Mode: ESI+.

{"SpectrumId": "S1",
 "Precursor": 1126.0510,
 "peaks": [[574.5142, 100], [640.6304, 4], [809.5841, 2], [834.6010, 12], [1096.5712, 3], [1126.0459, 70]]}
Ion formula probably C70H138N2NaO6+. Another ion of the same compound would help confirm this. tR 7.2 min.

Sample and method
Organism or sample type: Homo sapiens
Preparation in this study: Serum lipid extraction.
Clinical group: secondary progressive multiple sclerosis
Method: LC-QTOF positive mode
Material: serum
Title: Metabolomics Workbench ST000688 - GNPS - Biomarkers for different types of Multiple Scelerosis (MS) (BMS vs SPMS lipidomics)
MassIVE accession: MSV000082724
